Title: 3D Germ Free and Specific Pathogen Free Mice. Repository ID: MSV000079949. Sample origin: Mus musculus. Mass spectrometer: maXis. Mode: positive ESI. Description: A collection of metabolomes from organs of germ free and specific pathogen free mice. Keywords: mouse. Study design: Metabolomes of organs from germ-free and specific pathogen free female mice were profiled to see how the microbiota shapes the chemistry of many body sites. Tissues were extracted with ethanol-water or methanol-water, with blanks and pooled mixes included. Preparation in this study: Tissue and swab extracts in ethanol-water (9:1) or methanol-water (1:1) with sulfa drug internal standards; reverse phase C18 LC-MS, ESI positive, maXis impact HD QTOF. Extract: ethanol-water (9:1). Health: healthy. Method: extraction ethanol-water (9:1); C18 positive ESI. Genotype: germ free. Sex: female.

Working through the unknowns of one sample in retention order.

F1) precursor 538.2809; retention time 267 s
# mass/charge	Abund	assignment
121.0685	10	C5H13OS+
131.8564	8
134.1075	8
144.0646	8	C6H10NO3+
148.0046	100	C2H7NNaO3S+
190.9531	9
236.0807	8
274.1417	9	C14H21NNaO3+
313.1575	10
326.2150	9	C18H32NO2S+
377.2486	9
395.2517	21
413.2650	10	C24H38NaO4+ (loss of C2H7NO3S)
414.2699	10
456.3256	8
484.2485	22
485.2481	12
502.2592	25
503.2550	11
520.2686	16	C26H43NNaO6S+ (loss of H2O)
522.2678	15
538.2741	21
Identity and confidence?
Tentatively Taurocholic acid, CC(CCC(=O)NCCS(=O)(=O)O)C1CCC2C3C(O)CC4CC(O)CCC4(C)C3CC(O)C12C or a related isomer (C26H45NO7S, [M+Na]+). Class: Steroids and steroid derivatives. Confidence 0.58.

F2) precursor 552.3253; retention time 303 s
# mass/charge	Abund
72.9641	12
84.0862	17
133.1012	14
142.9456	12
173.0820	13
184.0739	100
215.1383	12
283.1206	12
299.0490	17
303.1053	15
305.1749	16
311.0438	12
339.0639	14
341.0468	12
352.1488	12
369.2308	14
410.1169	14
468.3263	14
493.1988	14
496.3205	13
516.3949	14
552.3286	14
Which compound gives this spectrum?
Composition C26H51NO9P+; not identified further. A better scan would help confirm this.

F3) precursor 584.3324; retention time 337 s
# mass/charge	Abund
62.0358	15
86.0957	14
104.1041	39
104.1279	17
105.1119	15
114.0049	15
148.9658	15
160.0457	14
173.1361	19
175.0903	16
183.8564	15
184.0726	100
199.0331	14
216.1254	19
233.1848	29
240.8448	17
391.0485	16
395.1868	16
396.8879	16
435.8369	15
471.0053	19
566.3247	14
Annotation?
A weak lead: PC 22:4;O, C30H52NO9P, [M+H-H2O]+.

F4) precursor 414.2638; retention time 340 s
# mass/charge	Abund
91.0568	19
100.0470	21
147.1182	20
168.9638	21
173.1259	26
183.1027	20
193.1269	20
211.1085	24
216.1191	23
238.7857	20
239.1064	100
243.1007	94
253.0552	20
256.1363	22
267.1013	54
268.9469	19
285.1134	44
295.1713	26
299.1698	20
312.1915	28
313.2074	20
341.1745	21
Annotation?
Tentative composition C25H36NO4+. Much of the strong signal is not assigned to this ion.

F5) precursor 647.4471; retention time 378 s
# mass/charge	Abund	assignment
97.9995	7
172.0444	8
184.0723	13	C9H12O4+•
206.1571	7
235.1347	8
235.1895	8	C12H27O4+
269.1028	7	C13H17O6+
287.2155	7
321.3823	7
335.2177	100	C18H32NaO4+
336.2210	40
339.1790	10
369.1919	8	C19H29O7+
384.1720	8
390.6984	9
407.2446	8	C23H35O6+
447.9252	7
461.2031	7
525.1718	7
541.0197	8
573.1485	7
589.1898	7
Which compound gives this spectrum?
Tentative composition C36H64NaO8+. A better scan would help confirm this. Confidence 0.71.

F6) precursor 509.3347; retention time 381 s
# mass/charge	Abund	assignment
81.0714	9
98.9820	9
104.1080	9	C5H14NO+
125.0002	18	C2H6O4P+
148.8906	8
150.1789	8
184.0733	100	C5H15NO4P+
189.0844	8
195.1096	8
221.1094	9
225.1268	9	C16H17O+
233.2215	9	C12H29N2O2+
234.1544	10
247.1261	9
250.9595	10
273.1016	9
349.1631	8
361.1996	8
415.9015	8
417.1876	8
460.0984	8
507.2830	9
What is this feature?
Tentative composition C24H50N2O7P+. Confidence 0.62.

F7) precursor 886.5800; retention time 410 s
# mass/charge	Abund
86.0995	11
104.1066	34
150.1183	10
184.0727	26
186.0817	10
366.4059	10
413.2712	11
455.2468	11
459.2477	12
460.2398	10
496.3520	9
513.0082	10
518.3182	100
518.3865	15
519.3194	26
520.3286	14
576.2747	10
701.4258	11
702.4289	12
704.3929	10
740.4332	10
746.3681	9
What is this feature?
By mass alone: 104.1066 C5H14NO+. Often a marker: 104.1066 (choline); isomers are possible. Formula: undetermined. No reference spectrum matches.

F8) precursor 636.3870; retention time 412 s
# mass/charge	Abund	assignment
86.0957	10	C5H12N+
91.9733	5
95.0875	5
104.1076	9	C5H14NO+
123.0494	6
141.0543	5	C7H9O3+
152.1095	6
183.9861	6
184.0735	100	C5H15NO4P+
185.0778	12
186.0767	6
246.0554	6
319.2159	7
333.2029	8
339.2960	9
366.2341	5
373.1367	6
400.1960	6
482.3675	6
518.3239	7	C26H49NO7P+ (loss of C5H10O3)
538.2401	6
636.3843	12	C31H59NO10P+ precursor
Annotation?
Tentative composition C31H59NO10P+.

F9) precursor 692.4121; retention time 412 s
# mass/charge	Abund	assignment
77.0053	9
105.1119	10
133.0700	9
179.0739	17	C13H9N+•
184.0740	100	C5H15NO4P+
185.0796	13
205.0883	10
211.0870	8
213.0468	17
213.1309	9
333.2057	12	C20H29O4+
349.2318	17
349.2955	8	C19H41O5+
355.1853	8
365.2284	12	C28H29+
380.1528	10
383.2089	8
395.2774	9	C23H39O5+
415.3138	10
509.3580	8	C26H54O7P+ (loss of C8H9NO4)
632.0267	8
690.4409	9
What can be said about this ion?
A weak lead: PC 26:3;O3, C34H62NO11P, [M+H]+. A better scan would help confirm this. Confidence 0.67.

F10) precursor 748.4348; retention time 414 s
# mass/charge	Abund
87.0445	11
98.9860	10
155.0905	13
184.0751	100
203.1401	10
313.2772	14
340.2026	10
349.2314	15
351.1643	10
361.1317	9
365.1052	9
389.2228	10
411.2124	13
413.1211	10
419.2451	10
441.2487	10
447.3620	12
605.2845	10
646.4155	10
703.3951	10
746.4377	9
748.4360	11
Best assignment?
By mass alone: 87.0445 C4H7O2+. Formula: undetermined. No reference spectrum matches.

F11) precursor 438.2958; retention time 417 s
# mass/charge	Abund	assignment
81.0694	9	C6H9+
95.0834	13
98.9799	8
116.0706	9	C5H10NO2+
119.0905	8
131.0061	8
152.1240	7
163.0420	7
163.9469	7
165.0891	7
171.1147	8
191.0681	10
198.1335	7
207.0140	8
260.0654	9
266.2830	100	C18H36N+ (loss of C3H9O6P)
267.2863	16
284.2984	17
285.2901	12
364.2508	16
403.2088	7
420.2734	9
Annotation?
A weak lead: LPE O-16:1, C21H44NO6P, [M+H]+. A better scan would help confirm this. Confidence 0.53.

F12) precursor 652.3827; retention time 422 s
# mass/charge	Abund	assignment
87.1020	4
104.1070	4
109.0987	4
123.0759	3
124.0171	4
125.0024	5
149.1357	4
184.0737	100	C5H15NO4P+
185.0764	5
195.1013	3
214.1188	3
222.1066	3
244.1166	3
271.2039	4
309.1602	4
313.2681	4
349.2353	6	C21H33O4+
376.2419	7
616.1705	4
649.2690	4
650.3947	10
652.3823	12	C31H59NO11P+ precursor
Which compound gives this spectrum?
Tentative composition C31H59NO11P+.

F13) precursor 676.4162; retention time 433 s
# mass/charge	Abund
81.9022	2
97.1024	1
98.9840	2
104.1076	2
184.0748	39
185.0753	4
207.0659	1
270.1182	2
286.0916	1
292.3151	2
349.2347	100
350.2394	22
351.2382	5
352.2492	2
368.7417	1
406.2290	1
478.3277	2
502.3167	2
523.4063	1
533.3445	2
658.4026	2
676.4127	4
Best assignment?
Tentative composition C34H63NO10P+. A better scan would help confirm this.

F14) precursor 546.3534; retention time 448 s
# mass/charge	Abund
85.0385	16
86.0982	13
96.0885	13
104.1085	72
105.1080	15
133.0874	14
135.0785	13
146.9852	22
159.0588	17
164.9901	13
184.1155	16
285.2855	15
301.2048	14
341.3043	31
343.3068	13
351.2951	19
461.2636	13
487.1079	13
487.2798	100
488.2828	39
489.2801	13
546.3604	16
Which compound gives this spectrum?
A weak lead: LPC 18:0, C26H54NO7P, [M+Na]+.

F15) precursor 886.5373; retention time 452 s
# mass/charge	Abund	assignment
86.0975	6
106.1232	6
184.0738	100	C5H15NO4P+
185.0779	6
191.1097	7
200.1198	6
205.0883	8
229.1261	7
243.0896	6
314.2912	7
374.2395	6
496.3316	5
517.0675	5
610.9510	6
650.4496	7
682.4905	6	C38H68NO9+
866.5164	11
867.5259	8
868.5301	8	C46H79NO12P+ (loss of H2O)
872.5599	6
884.5344	16
886.5475	21	C46H81NO13P+ precursor
What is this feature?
Tentative composition C46H81NO13P+. A better scan would help confirm this. Confidence 0.81.
Structure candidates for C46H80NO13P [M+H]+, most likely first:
- CCCCCC(O)C=CC1OC(O)CC(O)C1CC=CCCCC(=O)OCC(COP(=O)([O-])OCC[N+](C)(C)C)OC(=O)CCCCCCCCc1oc(CCC)c(C)c1C: 0.10
- CCCCCC(O)C=CC1OC(O)CC(O)C1CC=CCCCC(=O)OC(COC(=O)CCCCCCCCc1oc(CCC)c(C)c1C)COP(=O)([O-])OCC[N+](C)(C)C: 0.10
- CCCCCC(O)C=CC1C(O)CC(O)C1CC(=O)CCCCC(=O)OCC(COP(=O)([O-])OCC[N+](C)(C)C)OC(=O)CCCCCCCCc1oc(CCC)c(C)c1C: 0.03
- CCCCCC(O)C=CC1C(O)CC(O)C1CC(=O)CCCCC(=O)OC(COC(=O)CCCCCCCCc1oc(CCC)c(C)c1C)COP(=O)([O-])OCC[N+](C)(C)C: 0.03
- not listed: 0.74

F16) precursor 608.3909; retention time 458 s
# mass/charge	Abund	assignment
86.0995	5
104.1095	3
124.9995	8	C2H6O4P+
129.0546	3
169.1546	3
184.0742	100	C5H15NO4P+
185.0759	19
197.0746	3
221.1890	4
247.8795	3
267.2716	3
293.1649	3
307.0767	4
331.2184	3
383.1478	3
423.0583	3
425.3277	11	C25H45O5+ (loss of C5H14NO4P)
435.3015	3
547.3677	3
605.4270	5
606.4406	3
608.3893	12	C30H59NO9P+ precursor
What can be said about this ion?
A weak lead: PC 22:1;O, C30H58NO9P, [M+H]+. Confidence 0.54.

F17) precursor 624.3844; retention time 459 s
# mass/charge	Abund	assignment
98.9858	5
107.0917	4
125.0062	5
131.0425	5
156.0199	4
173.0913	4
184.0733	100	C5H15NO4P+
185.0749	13
198.1559	4
251.1448	4
331.2204	6
341.3008	12
341.3468	8
347.2185	9
405.1950	4
449.3298	7
467.3316	4
479.3408	5
480.3369	11	C28H49O4P+•
481.3526	13	C28H49O6+ (loss of C2H10NO4P)
622.1642	4
624.3891	16	C30H59NO10P+ precursor
Best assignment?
Tentative composition C30H59NO10P+. A better scan would help confirm this. Confidence 0.78.

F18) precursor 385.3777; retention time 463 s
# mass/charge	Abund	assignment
81.0695	7	C6H9+
119.0862	7	C9H11+
122.1052	6
129.0704	6
132.0070	5
133.1010	5	C10H13+
140.9842	4
153.0990	5
167.1106	4
184.0769	6
186.0161	6
195.1427	4
199.0722	6
215.0096	5
252.1037	6
273.0925	6
293.2058	11
324.3253	100	C21H42NO+ (loss of C2H7NO)
324.3667	5
325.3311	17
326.3200	4
347.2227	4
Identity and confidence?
Tentative composition C23H49N2O2+. A better scan would help confirm this. Confidence 0.79.
Structure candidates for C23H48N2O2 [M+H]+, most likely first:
- N,N-dimethyl-3-(octadecanoylamino)propan-1-amine oxide, CCCCCCCCCCCCCCCCCC(=O)NCCC[N+](C)(C)[O-]: 0.13
- not listed: 0.87

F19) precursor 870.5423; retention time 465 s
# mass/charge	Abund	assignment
51.0534	7
86.1011	12
104.1074	7	C5H14NO+
105.0711	9
183.1130	6
183.9748	6
184.0739	100	C5H15NO4P+
185.0746	18
323.1485	6	C17H23O6+
341.2971	9
424.1834	8
535.3793	7
537.3660	7
540.2612	7
586.2402	6	C27H41NO11P+
809.4470	8
852.5394	14	C46H79NO11P+ (loss of H2O)
853.5168	7
854.5542	12
867.5034	8
868.5237	8
870.5443	31	C46H81NO12P+ precursor
Best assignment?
Tentative composition C46H81NO12P+. A better scan would help confirm this. Confidence 0.79.

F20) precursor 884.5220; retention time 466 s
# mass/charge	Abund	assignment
87.9519	6
109.0613	6
151.9967	7
165.1022	6
184.0741	100	C5H15NO4P+
185.0720	6
267.2636	6
283.1770	7
342.3150	6	C24H40N+
365.2037	6
383.0858	9
386.1656	6
412.1678	6
502.3162	6
537.3945	11
538.4043	8	C31H57NO4P+
572.3183	7
616.3330	6
651.4841	6	C38H67O8+
848.5151	6
882.5012	8
884.5226	17	C46H79NO13P+ precursor
Identity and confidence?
Tentative composition C46H79NO13P+. A better scan would help confirm this. Confidence 0.75.

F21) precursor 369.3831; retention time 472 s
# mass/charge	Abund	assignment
79.0651	10
90.0731	8
91.0549	10	C7H7+
96.0554	8
99.0447	10
106.0455	9
116.0688	8
140.0020	9
141.1710	10
155.1065	11
156.1793	7
182.1227	8
186.0165	8
222.1128	8
295.1942	7
307.8058	10
309.2059	16
309.2787	8
323.8250	9
324.3268	100	C21H42NO+ (loss of C2H7N)
325.3336	11
369.3845	18	C23H49N2O+ precursor
Which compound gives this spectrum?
Tentative composition C23H49N2O+. Confidence 0.87.
Structure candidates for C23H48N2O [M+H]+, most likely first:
- Stearamidopropyl dimethylamine, CCCCCCCCCCCCCCCCCC(=O)NCCCN(C)C: 0.30
- N-[3-(dimethylamino)propyl]-16-methylheptadecanamide, CC(C)CCCCCCCCCCCCCCC(=O)NCCCN(C)C: 0.11
- N-[1-(dimethylamino)propan-2-yl]octadecanamide, CCCCCCCCCCCCCCCCCC(=O)NC(C)CN(C)C: 0.04
- not listed: 0.55

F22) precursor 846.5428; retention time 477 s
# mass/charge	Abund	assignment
65.9163	10
86.0979	12
104.1074	10	C5H14NO+
131.0836	12
184.0739	100	C5H15NO4P+
333.2393	10
334.2373	14	C20H32NO3+
393.1813	10	C21H30O5P+
433.2256	10
463.3481	11
537.3896	16	C28H58O7P+
538.3834	14	C27H57NO7P+
539.3815	15
551.2811	10
651.3666	11
666.6294	12
685.3539	10
703.4729	12
828.5459	25
843.4991	15
844.5281	14
846.5355	32
Which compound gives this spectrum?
Tentative composition C44H81NO12P+. A better scan would help confirm this. Confidence 0.80.
